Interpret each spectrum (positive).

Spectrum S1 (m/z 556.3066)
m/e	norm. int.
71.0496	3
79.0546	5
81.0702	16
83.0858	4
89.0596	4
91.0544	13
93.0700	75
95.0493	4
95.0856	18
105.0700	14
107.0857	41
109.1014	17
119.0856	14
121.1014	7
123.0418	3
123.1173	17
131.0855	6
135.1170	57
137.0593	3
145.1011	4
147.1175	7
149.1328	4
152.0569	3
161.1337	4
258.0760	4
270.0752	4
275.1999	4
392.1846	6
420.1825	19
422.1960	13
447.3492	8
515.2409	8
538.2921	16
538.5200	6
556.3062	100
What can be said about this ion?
Formula candidates: C35H42NO5+ 0.72. Assuming C35H42NO5+: main product ions: 422.1960 C25H28NO5+, 420.1825 C25H26NO5+, 392.1846 C24H26NO4+, 275.1999 C18H27O2+, 270.0752 C15H12NO4+, 258.0760 C14H12NO4+, 161.1337 C12H17+, 149.1328 C11H17+, 147.1175 C11H15+, 145.1011 C11H13+, 137.0593 C8H9O2+, 135.1170 C10H15+, 131.0855 C10H11+, 123.1173 C9H15+, 121.1014 C9H13+, 119.0856 C9H11+, 109.1014 C8H13+, 107.0857 C8H11+, 105.0700 C8H9+, 95.0856 C7H11+, 95.0493 C6H7O+, 93.0700 C7H9+, 91.0544 C7H7+, 83.0858 C6H11+, 81.0702 C6H9+, 79.0546 C6H7+, 71.0496 C4H7O+. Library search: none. RT 13.6 min.

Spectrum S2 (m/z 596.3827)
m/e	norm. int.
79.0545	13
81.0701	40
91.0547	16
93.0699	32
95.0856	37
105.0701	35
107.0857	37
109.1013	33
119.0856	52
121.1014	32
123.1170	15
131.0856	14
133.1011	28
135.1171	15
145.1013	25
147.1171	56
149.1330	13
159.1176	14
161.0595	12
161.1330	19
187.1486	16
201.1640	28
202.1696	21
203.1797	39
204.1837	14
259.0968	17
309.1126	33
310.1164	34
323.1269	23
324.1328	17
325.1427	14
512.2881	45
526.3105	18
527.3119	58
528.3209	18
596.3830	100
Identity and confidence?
Mass differences fit C5H8 to 528.3209. Low-mass fragments fit 161.1330 C12H17+, 159.1176 C12H15+, 149.1330 C11H17+, 147.1171 C11H15+, 145.1013 C11H13+, 135.1171 C10H15+, 133.1011 C10H13+, 131.0856 C10H11+, 123.1170 C9H15+, 121.1014 C9H13+, 119.0856 C9H11+, 109.1013 C8H13+, 107.0857 C8H11+, 105.0701 C8H9+, 95.0856 C7H11+, 93.0699 C7H9+, 91.0547 C7H7+, 81.0701 C6H9+, 79.0545 C6H7+. Often a marker: 91.0547 (benzyl or tropylium); isomers are possible. Formula candidates: C32H54NO9+ 0.12. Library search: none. RT 13.7 min.

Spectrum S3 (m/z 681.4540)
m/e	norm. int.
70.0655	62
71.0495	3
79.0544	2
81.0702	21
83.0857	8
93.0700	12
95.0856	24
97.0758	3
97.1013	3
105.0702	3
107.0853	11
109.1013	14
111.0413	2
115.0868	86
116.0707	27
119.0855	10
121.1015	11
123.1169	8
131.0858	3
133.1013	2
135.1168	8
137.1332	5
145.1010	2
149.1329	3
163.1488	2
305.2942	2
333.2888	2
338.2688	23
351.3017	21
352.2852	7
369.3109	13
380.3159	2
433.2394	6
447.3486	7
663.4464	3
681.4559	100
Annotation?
Low-mass fragments fit 137.1332 C10H17+, 135.1168 C10H15+, 123.1169 C9H15+, 121.1015 C9H13+, 119.0855 C9H11+, 116.0707 C5H10NO2+, 115.0868 C5H11N2O+, 109.1013 C8H13+, 107.0853 C8H11+, 95.0856 C7H11+, 93.0700 C7H9+, 83.0857 C6H11+, 81.0702 C6H9+, 70.0655 C4H8N+. Often a marker: 70.0655 (proline immonium); isomers are possible. Formula candidates: C33H65N2O12+ 0.28; C34H61N6O8+ 0.09. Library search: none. RT 14.0 min.

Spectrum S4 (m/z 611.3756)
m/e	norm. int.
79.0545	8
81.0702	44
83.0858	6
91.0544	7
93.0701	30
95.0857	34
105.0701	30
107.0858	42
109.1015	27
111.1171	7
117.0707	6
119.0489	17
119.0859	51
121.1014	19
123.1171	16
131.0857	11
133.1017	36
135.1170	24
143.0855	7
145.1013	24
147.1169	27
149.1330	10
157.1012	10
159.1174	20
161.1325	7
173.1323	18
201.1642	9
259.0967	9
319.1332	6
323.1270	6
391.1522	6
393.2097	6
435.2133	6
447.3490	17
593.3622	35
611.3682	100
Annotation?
Low-mass fragments fit 173.1323 C13H17+, 161.1325 C12H17+, 159.1174 C12H15+, 157.1012 C12H13+, 149.1330 C11H17+, 147.1169 C11H15+, 145.1013 C11H13+, 143.0855 C11H11+, 135.1170 C10H15+, 133.1017 C10H13+, 131.0857 C10H11+, 123.1171 C9H15+, 121.1014 C9H13+, 119.0859 C9H11+, 117.0707 C9H9+, 111.1171 C8H15+, 109.1015 C8H13+, 107.0858 C8H11+, 105.0701 C8H9+, 95.0857 C7H11+, 93.0701 C7H9+, 91.0544 C7H7+, 83.0858 C6H11+, 81.0702 C6H9+, 79.0545 C6H7+. Formula candidates: C31H56NaO10+ 0.40; C33H55O10+ 0.36; C40H51O5+ 0.21. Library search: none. RT 14.1 min.

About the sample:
Sample origin: Solanum lycopersicum
MS platform: Q Exactive
Sample: material: Surface; method: Scherzo column, positive ESI, Q Exactive; extract: moist swab (50% ethanol)
Study: Tomato Endophyte Positive Mode
